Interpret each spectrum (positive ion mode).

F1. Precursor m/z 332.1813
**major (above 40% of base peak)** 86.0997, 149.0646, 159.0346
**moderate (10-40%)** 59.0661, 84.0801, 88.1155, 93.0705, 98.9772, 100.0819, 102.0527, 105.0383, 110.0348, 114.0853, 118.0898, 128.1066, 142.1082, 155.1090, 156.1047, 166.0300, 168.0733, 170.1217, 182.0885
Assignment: Best ion formula, uncertain: C14H26N3O6+. This spectrum alone may not be enough to confirm it. Some main peaks are unassigned, so the spectrum may be mixed. tR 3.8 min.

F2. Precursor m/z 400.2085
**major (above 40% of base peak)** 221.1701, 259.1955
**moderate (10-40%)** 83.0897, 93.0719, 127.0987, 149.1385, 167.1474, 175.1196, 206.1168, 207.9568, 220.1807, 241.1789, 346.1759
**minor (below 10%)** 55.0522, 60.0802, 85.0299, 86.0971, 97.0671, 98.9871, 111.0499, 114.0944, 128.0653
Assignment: Small ions: 97.0671 C6H9O+, 93.0719 C7H9+, 86.0971 C5H12N+, 85.0299 C4H5O2+, 60.0802 C3H10N+. tR 3.8 min.

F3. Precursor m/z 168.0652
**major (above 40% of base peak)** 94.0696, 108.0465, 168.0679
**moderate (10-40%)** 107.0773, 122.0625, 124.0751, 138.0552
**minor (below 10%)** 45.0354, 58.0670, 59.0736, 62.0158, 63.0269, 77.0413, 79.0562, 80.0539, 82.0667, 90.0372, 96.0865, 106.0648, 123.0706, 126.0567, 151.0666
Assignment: Best ion formula, uncertain: C8H10NO3+. This spectrum alone may not be enough to confirm it. tR 3.8 min.
Ranked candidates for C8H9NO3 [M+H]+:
Pyridoxal, Cc1ncc(CO)c(C=O)c1O, p=15%
3-hydroxy-5-(hydroxymethyl)-4-methylpyridine-2-carbaldehyde, Cc1c(CO)cnc(C=O)c1O, p=5%
other, p=80%
Peak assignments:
168.0679 C8H10NO3+ (precursor)
138.0552 C7H8NO2+
126.0567 C6H8NO2+
122.0625 C7H8NO+
108.0465 C6H6NO+
106.0648 C7H8N+
82.0667 C5H8N+
79.0562 C6H7+

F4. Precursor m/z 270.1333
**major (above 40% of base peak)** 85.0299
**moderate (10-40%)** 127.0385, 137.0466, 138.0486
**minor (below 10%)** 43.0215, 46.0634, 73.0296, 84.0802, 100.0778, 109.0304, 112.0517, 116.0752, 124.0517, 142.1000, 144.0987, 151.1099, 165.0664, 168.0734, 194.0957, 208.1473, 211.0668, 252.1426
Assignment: Ranked ion formulas (unconfirmed): C13H20NO5+ (score 0.70, explains 74%). The first would be C13H19NO5 as [M+H]+. Under C13H20NO5+: main product ions: 137.0466 C4H9O5+, 127.0385 C6H7O3+, 109.0304 C6H5O2+, 85.0299 C4H5O2+, 84.0802 C5H10N+. tR 3.8 min.

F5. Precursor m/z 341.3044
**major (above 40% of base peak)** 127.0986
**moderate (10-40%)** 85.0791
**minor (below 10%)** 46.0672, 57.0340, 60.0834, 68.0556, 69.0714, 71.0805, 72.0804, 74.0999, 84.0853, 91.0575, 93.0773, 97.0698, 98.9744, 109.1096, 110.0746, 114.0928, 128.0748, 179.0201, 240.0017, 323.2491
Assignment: Best ion formula, uncertain: C21H41O3+. Possibly formed in the source. Some main peaks are unassigned, so the spectrum may be mixed. tR 3.8 min.

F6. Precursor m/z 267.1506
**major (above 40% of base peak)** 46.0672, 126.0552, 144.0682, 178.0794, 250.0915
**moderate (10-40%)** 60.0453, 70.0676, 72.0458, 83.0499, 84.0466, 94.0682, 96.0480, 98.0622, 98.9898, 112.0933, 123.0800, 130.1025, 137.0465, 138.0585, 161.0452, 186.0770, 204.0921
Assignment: Small ions: 98.0622 C5H8NO+, 84.0466 C4H6NO+, 72.0458 C3H6NO+, 60.0453 C2H6NO+. tR 3.8 min.

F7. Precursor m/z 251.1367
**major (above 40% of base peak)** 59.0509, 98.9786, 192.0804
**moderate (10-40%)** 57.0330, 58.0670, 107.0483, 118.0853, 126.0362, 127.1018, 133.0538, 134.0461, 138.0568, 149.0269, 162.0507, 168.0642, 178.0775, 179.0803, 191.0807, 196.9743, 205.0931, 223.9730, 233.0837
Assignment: Best ion formula, uncertain: C11H20N2NaO3+. Another ion of the same compound would help confirm this. Some main peaks are unassigned, so the spectrum may be mixed. tR 3.8 min.

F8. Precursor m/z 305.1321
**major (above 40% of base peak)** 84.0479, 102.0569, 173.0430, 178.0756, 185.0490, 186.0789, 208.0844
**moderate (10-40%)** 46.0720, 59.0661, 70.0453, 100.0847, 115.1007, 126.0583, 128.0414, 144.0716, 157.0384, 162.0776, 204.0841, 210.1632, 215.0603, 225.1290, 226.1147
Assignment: Composition C15H22NaO5+; not identified further. Another ion of the same compound would help confirm this. Some main peaks are unassigned, so the spectrum may be mixed. tR 3.8 min.

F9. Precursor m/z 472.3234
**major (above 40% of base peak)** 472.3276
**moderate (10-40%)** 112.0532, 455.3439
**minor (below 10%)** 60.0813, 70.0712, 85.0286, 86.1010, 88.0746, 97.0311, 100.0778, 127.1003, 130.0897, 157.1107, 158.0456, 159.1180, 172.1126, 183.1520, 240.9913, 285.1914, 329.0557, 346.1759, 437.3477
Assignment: Small ions: 100.0778 C5H10NO+, 60.0813 C3H10N+. tR 3.8 min.

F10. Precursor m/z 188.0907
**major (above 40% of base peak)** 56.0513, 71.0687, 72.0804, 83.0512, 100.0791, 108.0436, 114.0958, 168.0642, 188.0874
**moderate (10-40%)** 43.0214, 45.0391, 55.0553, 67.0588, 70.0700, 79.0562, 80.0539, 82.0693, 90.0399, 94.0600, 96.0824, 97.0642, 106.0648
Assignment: Small ions: 72.0804 C4H10N+. tR 3.8 min.

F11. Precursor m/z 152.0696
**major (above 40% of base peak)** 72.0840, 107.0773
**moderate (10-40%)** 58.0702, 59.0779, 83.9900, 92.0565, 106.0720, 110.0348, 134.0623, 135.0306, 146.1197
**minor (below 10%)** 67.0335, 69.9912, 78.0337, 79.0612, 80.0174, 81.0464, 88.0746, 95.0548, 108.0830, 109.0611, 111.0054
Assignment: Best ion formula, uncertain: C8H10NO2+. Some main peaks are unassigned, so the spectrum may be mixed. tR 3.8 min.

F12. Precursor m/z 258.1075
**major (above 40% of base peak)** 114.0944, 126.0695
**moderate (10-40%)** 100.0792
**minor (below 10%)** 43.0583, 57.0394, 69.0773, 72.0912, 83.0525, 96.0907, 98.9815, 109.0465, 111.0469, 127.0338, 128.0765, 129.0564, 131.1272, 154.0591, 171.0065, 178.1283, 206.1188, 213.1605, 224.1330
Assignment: Tentatively 5-Methylcytidine, Cc1cn(C2OC(CO)C(O)C2O)c(=O)nc1N (C10H15N3O5, [M+H]+). tR 3.8 min.

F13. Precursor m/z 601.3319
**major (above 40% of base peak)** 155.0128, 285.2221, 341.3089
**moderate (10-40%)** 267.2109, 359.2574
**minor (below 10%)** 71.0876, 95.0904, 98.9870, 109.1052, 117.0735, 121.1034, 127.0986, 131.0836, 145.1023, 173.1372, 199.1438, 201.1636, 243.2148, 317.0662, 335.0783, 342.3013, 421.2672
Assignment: Likely the lipid LPI 18:0 (C27H53O12P, [M+H]+). tR 3.8 min.
Peak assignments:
341.3089 C21H41O3+
335.0783 C9H20O11P+
285.2221 C20H29O+
243.2148 C18H27+
201.1636 C15H21+
145.1023 C11H13+

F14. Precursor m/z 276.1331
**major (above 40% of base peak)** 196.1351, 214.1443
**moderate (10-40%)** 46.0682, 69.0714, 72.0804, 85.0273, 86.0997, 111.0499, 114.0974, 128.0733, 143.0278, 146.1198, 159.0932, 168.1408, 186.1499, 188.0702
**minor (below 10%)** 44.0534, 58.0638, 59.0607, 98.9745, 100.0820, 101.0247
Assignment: Best ion formula, uncertain: C14H18N3O3+. This spectrum alone may not be enough to confirm it. tR 3.8 min.

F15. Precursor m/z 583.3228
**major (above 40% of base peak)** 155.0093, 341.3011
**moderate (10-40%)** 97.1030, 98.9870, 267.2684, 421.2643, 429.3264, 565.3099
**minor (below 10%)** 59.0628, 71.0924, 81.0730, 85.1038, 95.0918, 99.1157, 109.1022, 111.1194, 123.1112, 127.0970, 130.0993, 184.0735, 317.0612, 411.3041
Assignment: Likely the lipid LPI 18:0 (C27H53O12P, [M+H-H2O]+). tR 3.8 min.
Peak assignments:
429.3264 C24H45O6+
421.2643 C24H37O6+
411.3041 C24H44O3P+
267.2684 C18H35O+
109.1022 C8H13+
97.1030 C7H13+

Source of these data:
Organism: Haliotis discus hannai
MS platform: ABI Sciex 5600 TripleTOF
Sample: method: positive ion mode, HILIC; treatment: 31 °C acute heat for 3 hours; material: hepatopancreas; acclimation: 30 °C for 62 days; heat exposure: group H exposure to 31°C for 3hours; chromatography: HILIC; Acquity UPLC BEH Amide (100 x 2.1mm, 1.7µm)
Project: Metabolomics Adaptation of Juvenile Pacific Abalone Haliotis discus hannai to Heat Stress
